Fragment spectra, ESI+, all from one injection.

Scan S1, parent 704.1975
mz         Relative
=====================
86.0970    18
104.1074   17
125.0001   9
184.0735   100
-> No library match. No formula scored well. Low-mass fragments fit 104.1074 C5H14NO+, 86.0970 C5H12N+. Commonly read as 104.1074 (choline), though other structures fit. RT = 10.0 min

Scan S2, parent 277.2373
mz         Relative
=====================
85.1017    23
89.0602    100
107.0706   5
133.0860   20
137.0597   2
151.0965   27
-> [M+H]+ of C15H32O4, probably 2-[2-(2-nonoxyethoxy)ethoxy]ethanol, CCCCCCCCCOCCOCCOCCO. Class: Organooxygen compounds. RT = 10.0 min.
Fragment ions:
85.1017 = C6H13+
107.0706 = C4H11O3+
151.0965 = C6H15O4+
Possible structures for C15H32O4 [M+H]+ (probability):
2-[2-(2-nonoxyethoxy)ethoxy]ethanol, CCCCCCCCCOCCOCCOCCO (74%)
2-[2-[2-(2-methyloctoxy)ethoxy]ethoxy]ethanol, CCCCCCC(C)COCCOCCOCCO (3%)
none of these (23%)

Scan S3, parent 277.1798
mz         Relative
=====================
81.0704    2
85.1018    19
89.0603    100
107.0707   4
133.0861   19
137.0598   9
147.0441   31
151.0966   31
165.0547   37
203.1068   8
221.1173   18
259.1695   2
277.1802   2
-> [M+H]+ of C17H24O3; a weak lead is 3,5-Di-tert-butyl-4-hydroxycinnamic acid, (E)-, CC(C)(C)c1cc(C=CC(=O)O)cc(C(C)(C)C)c1O or something close to it. RT = 10.0 min.
Fragment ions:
85.1018 = C6H13+
137.0598 = C8H9O2+
147.0441 = C9H7O2+
165.0547 = C9H9O3+
203.1068 = C13H15O2+ (C4H10O lost)
221.1173 = C13H17O3+ (C4H8 lost)
277.1802 = precursor
Possible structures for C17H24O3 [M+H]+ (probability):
3,5-Di-tert-butyl-4-hydroxycinnamic acid, (E)-, CC(C)(C)c1cc(C=CC(=O)O)cc(C(C)(C)C)c1O (17%)
none of these (83%)

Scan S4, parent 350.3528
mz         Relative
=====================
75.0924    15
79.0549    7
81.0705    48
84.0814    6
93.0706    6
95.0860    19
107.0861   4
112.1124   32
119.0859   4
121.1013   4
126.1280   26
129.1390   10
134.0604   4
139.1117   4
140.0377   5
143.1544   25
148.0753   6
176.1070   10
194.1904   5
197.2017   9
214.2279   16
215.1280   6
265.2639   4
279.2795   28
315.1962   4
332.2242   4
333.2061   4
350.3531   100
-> [M+H]+ of C22H43N3; a weak lead is CC(C)=CCCC(C)=CCCC(C)=CCNCCCNCCCCN or something close to it. RT = 10.0 min.
Fragment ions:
75.0924 = C3H11N2+
79.0549 = C6H7+
81.0705 = C6H9+
84.0814 = C5H10N+
93.0706 = C7H9+
95.0860 = C7H11+
107.0861 = C8H11+
112.1124 = C7H14N+
119.0859 = C9H11+
121.1013 = C9H13+
126.1280 = C8H16N+
129.1390 = C7H17N2+
143.1544 = C8H19N2+
194.1904 = C13H24N+
197.2017 = C12H25N2+
214.2279 = C12H28N3+
265.2639 = C17H33N2+ (C5H11N lost)
279.2795 = C18H35N2+ (C4H9N lost)
350.3531 = precursor

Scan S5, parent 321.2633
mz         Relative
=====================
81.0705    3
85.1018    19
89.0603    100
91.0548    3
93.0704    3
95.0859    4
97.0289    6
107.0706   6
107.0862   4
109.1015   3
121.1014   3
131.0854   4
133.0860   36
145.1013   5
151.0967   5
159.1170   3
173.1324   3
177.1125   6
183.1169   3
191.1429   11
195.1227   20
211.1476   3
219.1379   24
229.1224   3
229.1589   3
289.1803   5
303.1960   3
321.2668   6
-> [M+H]+ of C17H36O5; a weak lead is 2-[2-[2-(2-nonoxyethoxy)ethoxy]ethoxy]ethanol, CCCCCCCCCOCCOCCOCCOCCO or something close to it. Class: Organooxygen compounds. RT = 10.0 min.
Fragment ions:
85.1018 = C6H13+
97.0289 = C5H5O2+
107.0706 = C4H11O3+
145.1013 = C11H13+
151.0967 = C6H15O4+
195.1227 = C8H19O5+
321.2668 = precursor
Possible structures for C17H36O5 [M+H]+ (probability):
2-[2-[2-(2-nonoxyethoxy)ethoxy]ethoxy]ethanol, CCCCCCCCCOCCOCCOCCOCCO (19%)
none of these (81%)

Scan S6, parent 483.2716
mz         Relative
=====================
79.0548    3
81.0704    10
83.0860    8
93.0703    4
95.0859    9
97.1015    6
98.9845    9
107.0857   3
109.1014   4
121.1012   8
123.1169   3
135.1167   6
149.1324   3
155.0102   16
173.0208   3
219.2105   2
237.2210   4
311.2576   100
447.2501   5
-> The ion is C22H44O9P+. RT = 10.0 min

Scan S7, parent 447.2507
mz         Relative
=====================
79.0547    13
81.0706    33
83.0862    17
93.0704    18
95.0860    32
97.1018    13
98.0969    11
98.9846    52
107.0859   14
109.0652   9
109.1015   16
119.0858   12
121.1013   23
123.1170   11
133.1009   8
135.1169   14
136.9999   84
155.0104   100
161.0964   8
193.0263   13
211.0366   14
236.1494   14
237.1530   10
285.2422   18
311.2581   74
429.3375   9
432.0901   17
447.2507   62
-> Ion formula probably C22H40O7P+. RT = 10.0 min.
Fragment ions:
79.0547 = C6H7+
81.0706 = C6H9+
83.0862 = C6H11+
93.0704 = C7H9+
95.0860 = C7H11+
97.1018 = C7H13+
98.9846 = H4O4P+
107.0859 = C8H11+
109.0652 = C7H9O+
109.1015 = C8H13+
119.0858 = C9H11+
121.1013 = C9H13+
123.1170 = C9H15+
133.1009 = C10H13+
135.1169 = C10H15+
136.9999 = C3H6O4P+
155.0104 = C3H8O5P+
161.0964 = C11H13O+
193.0263 = C6H10O5P+
211.0366 = C6H12O6P+
311.2581 = C19H35O3+
447.2507 = precursor

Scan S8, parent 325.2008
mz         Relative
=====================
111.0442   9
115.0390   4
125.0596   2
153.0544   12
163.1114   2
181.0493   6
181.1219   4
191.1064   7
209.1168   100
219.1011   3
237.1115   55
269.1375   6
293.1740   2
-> Ion C18H29O5+, likely [M+H]+ of C18H28O5; structure open. RT = 10.1 min

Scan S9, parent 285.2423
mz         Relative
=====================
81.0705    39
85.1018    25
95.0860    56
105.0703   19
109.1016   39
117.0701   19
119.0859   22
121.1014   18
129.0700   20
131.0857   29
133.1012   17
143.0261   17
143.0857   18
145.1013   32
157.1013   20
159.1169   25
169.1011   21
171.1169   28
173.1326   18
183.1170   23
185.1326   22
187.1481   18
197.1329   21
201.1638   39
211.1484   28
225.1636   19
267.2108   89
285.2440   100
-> The ion is C17H33O3+. A better scan would help confirm this. RT = 10.1 min.
Fragment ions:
81.0705 = C6H9+
85.1018 = C6H13+
95.0860 = C7H11+
105.0703 = C8H9+
109.1016 = C8H13+
117.0701 = C9H9+
119.0859 = C9H11+
121.1014 = C9H13+
131.0857 = C10H11+
133.1012 = C10H13+
145.1013 = C11H13+
187.1481 = C14H19+ (C3H14O3 lost)
201.1638 = C15H21+ (C2H12O3 lost)
285.2440 = precursor

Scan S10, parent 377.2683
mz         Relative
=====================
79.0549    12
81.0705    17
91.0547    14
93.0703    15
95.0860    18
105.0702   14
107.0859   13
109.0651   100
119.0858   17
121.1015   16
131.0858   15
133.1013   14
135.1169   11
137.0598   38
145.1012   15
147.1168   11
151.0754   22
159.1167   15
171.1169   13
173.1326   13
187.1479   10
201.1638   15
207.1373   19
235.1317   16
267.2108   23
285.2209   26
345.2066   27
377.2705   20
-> Ion formula probably C23H37O4+. RT = 10.1 min.
Fragment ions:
79.0549 = C6H7+
81.0705 = C6H9+
91.0547 = C7H7+
93.0703 = C7H9+
95.0860 = C7H11+
105.0702 = C8H9+
107.0859 = C8H11+
109.0651 = C7H9O+
119.0858 = C9H11+
121.1015 = C9H13+
131.0858 = C10H11+
133.1013 = C10H13+
135.1169 = C10H15+
137.0598 = C8H9O2+
145.1012 = C11H13+
147.1168 = C11H15+
151.0754 = C9H11O2+
159.1167 = C12H15+
171.1169 = C13H15+
173.1326 = C13H17+
187.1479 = C14H19+
201.1638 = C15H21+
267.2108 = C20H27+
377.2705 = precursor

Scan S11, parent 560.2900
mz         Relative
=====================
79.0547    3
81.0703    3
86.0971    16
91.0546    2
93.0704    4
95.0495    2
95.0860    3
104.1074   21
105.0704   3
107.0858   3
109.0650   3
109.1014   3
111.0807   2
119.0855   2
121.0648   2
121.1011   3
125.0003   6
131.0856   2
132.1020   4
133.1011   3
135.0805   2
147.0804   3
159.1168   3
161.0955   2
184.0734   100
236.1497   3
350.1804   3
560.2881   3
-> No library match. No formula scored well. Low-mass fragments fit 104.1074 C5H14NO+, 86.0971 C5H12N+. Commonly read as 104.1074 (choline), though other structures fit. RT = 10.1 min

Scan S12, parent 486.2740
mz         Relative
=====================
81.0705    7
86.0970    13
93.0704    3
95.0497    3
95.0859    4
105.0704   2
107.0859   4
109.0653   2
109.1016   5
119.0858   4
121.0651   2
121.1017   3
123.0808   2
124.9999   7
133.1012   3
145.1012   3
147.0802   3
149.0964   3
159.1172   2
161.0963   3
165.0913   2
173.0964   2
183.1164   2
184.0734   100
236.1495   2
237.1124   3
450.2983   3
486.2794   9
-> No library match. No formula scored well. Low-mass fragments fit 86.0970 C5H12N+, 81.0705 C6H9+. RT = 10.1 min

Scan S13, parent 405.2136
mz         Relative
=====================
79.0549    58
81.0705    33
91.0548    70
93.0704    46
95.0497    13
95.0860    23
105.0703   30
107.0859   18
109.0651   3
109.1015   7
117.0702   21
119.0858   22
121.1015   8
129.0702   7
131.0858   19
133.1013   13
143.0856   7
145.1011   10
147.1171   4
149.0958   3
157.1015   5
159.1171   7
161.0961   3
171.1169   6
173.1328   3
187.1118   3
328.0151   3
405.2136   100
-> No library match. Formula candidates: C23H28F3N2O+ (score 0.10, explains 100%). Low-mass fragments fit 171.1169 C13H15+, 159.1171 C12H15+, 157.1015 C12H13+, 147.1171 C11H15+, 145.1011 C11H13+, 143.0856 C11H11+, 133.1013 C10H13+, 131.0858 C10H11+, 129.0702 C10H9+, 121.1015 C9H13+, 119.0858 C9H11+, 117.0702 C9H9+, 109.1015 C8H13+, 107.0859 C8H11+, 105.0703 C8H9+, 95.0860 C7H11+, 95.0497 C6H7O+, 93.0704 C7H9+, 91.0548 C7H7+, 81.0705 C6H9+, 79.0549 C6H7+. Commonly read as 91.0548 (benzyl or tropylium), though other structures fit. RT = 10.2 min

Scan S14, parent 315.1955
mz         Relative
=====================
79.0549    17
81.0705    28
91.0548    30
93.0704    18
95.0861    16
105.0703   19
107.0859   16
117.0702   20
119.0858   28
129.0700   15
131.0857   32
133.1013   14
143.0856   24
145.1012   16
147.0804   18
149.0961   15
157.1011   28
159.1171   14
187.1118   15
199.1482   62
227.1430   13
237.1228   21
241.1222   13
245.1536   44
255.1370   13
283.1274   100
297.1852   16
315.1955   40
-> The ion is C20H27O3+. RT = 10.2 min.
Fragment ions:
79.0549 = C6H7+
81.0705 = C6H9+
91.0548 = C7H7+
93.0704 = C7H9+
95.0861 = C7H11+
105.0703 = C8H9+
107.0859 = C8H11+
117.0702 = C9H9+
119.0858 = C9H11+
129.0700 = C10H9+
131.0857 = C10H11+
133.1013 = C10H13+
143.0856 = C11H11+
145.1012 = C11H13+
147.0804 = C10H11O+
149.0961 = C10H13O+
157.1011 = C12H13+
159.1171 = C12H15+
187.1118 = C13H15O+
199.1482 = C15H19+
227.1430 = C16H19O+ (C4H8O2 lost)
241.1222 = C16H17O2+ (C4H10O lost)
245.1536 = C16H21O2+ (C4H6O lost)
297.1852 = C20H25O2+ (H2O lost)
315.1955 = precursor

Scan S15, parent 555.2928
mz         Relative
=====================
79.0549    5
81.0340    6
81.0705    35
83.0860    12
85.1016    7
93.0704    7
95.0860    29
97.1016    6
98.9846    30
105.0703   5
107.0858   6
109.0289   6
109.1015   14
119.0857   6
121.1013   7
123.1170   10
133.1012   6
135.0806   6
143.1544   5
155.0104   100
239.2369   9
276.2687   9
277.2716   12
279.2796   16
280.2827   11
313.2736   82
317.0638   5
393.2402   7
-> Probably LPI 16:0, C25H49O12P, as [M+H-H2O]+. RT = 10.2 min.
Fragment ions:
79.0549 = C6H7+
81.0340 = C5H5O+
81.0705 = C6H9+
83.0860 = C6H11+
85.1016 = C6H13+
93.0704 = C7H9+
95.0860 = C7H11+
97.1016 = C7H13+
98.9846 = H4O4P+
105.0703 = C8H9+
107.0858 = C8H11+
109.0289 = C6H5O2+
109.1015 = C8H13+
119.0857 = C9H11+
121.1013 = C9H13+
123.1170 = C9H15+
133.1012 = C10H13+
135.0806 = C9H11O+
155.0104 = C3H8O5P+
239.2369 = C16H31O+
317.0638 = C9H18O10P+
393.2402 = C19H38O6P+

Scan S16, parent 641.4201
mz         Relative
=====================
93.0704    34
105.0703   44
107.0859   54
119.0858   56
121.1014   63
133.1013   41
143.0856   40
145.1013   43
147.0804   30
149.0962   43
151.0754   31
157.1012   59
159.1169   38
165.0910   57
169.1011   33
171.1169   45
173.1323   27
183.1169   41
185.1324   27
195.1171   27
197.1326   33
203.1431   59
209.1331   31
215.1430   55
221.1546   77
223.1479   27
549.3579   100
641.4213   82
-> The ion is C42H57O5+. Class: Prenol lipids. RT = 10.2 min.
Fragment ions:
93.0704 = C7H9+
105.0703 = C8H9+
107.0859 = C8H11+
119.0858 = C9H11+
121.1014 = C9H13+
133.1013 = C10H13+
143.0856 = C11H11+
145.1013 = C11H13+
147.0804 = C10H11O+
149.0962 = C10H13O+
151.0754 = C9H11O2+
157.1012 = C12H13+
159.1169 = C12H15+
165.0910 = C10H13O2+
169.1011 = C13H13+
171.1169 = C13H15+
173.1323 = C13H17+
183.1169 = C14H15+
185.1324 = C14H17+
195.1171 = C15H15+
197.1326 = C15H17+
203.1431 = C14H19O+
209.1331 = C16H17+
215.1430 = C15H19O+
221.1546 = C14H21O2+
223.1479 = C17H19+
549.3579 = C35H49O5+ (C7H8 lost)
641.4213 = precursor
Possible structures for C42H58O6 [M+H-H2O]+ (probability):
Fucoxanthin, CC(=O)OC1CC(C)(C)C(=C=CC(C)=CC=CC(C)=CC=CC=C(C)C=CC=C(C)C(=O)CC23OC2(C)CC(O)CC3(C)C)C(C)(O)C1 (23%)
none of these (77%)

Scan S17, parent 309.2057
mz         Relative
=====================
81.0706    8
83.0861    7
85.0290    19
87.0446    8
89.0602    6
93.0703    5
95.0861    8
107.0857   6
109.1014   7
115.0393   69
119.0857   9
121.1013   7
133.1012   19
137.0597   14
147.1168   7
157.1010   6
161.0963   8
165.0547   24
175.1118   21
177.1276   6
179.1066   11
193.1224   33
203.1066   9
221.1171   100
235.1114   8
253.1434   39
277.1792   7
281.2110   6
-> Ion C18H29O4+, likely [M+H]+ of C18H28O4; structure open. RT = 10.2 min.
Fragment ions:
81.0706 = C6H9+
83.0861 = C6H11+
85.0290 = C4H5O2+
87.0446 = C4H7O2+
93.0703 = C7H9+
95.0861 = C7H11+
107.0857 = C8H11+
109.1014 = C8H13+
115.0393 = C5H7O3+
119.0857 = C9H11+
121.1013 = C9H13+
133.1012 = C10H13+
137.0597 = C8H9O2+
147.1168 = C11H15+
157.1010 = C12H13+
161.0963 = C11H13O+
165.0547 = C9H9O3+
175.1118 = C12H15O+
177.1276 = C12H17O+
179.1066 = C11H15O2+
193.1224 = C12H17O2+
221.1171 = C13H17O3+ (C5H12O lost)
253.1434 = C14H21O4+ (C4H8 lost)
281.2110 = C17H29O3+ (CO lost)

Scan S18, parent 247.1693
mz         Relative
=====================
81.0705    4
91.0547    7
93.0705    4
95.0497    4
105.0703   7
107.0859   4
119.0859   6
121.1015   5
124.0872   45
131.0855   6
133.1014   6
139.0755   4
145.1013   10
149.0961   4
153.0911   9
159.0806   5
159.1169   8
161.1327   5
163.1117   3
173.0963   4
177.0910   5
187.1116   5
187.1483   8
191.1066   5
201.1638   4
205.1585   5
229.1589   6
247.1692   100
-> The ion is C16H23O2+. RT = 10.3 min.
Fragment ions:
81.0705 = C6H9+
91.0547 = C7H7+
93.0705 = C7H9+
95.0497 = C6H7O+
105.0703 = C8H9+
107.0859 = C8H11+
119.0859 = C9H11+
121.1015 = C9H13+
131.0855 = C10H11+
133.1014 = C10H13+
139.0755 = C8H11O2+
145.1013 = C11H13+
149.0961 = C10H13O+ (C6H10O lost)
153.0911 = C9H13O2+ (C7H10 lost)
159.0806 = C11H11O+ (C5H12O lost)
159.1169 = C12H15+ (C4H8O2 lost)
161.1327 = C12H17+ (C4H6O2 lost)
163.1117 = C11H15O+ (C5H8O lost)
173.0963 = C12H13O+ (C4H10O lost)
177.0910 = C11H13O2+ (C5H10 lost)
187.1116 = C13H15O+ (C3H8O lost)
187.1483 = C14H19+ (C2H4O2 lost)
191.1066 = C12H15O2+ (C4H8 lost)
201.1638 = C15H21+ (CH2O2 lost)
205.1585 = C14H21O+ (C2H2O lost)
229.1589 = C16H21O+ (H2O lost)
247.1692 = precursor

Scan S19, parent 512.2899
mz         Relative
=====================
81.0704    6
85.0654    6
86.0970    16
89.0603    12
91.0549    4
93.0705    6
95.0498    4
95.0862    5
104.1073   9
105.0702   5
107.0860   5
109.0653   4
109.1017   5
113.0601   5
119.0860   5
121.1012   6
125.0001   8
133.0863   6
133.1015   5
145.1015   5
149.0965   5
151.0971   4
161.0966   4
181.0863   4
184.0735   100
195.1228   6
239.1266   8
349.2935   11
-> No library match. No formula scored well. Low-mass fragments fit 145.1015 C11H13+, 133.0863 C6H13O3+, 121.1012 C9H13+, 119.0860 C9H11+, 107.0860 C8H11+, 105.0702 C8H9+, 104.1073 C5H14NO+, 93.0705 C7H9+, 89.0603 C4H9O2+, 86.0970 C5H12N+, 85.0654 C5H9O+, 81.0704 C6H9+. RT = 10.3 min

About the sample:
Source given for the study: environmental samples
Acquired on: Q Exactive
Study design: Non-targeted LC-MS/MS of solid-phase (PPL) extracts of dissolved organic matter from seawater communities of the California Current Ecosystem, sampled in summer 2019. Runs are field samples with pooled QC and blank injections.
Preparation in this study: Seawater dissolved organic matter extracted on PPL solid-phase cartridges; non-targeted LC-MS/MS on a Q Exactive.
Extract: PPL solid-phase extraction
Setting: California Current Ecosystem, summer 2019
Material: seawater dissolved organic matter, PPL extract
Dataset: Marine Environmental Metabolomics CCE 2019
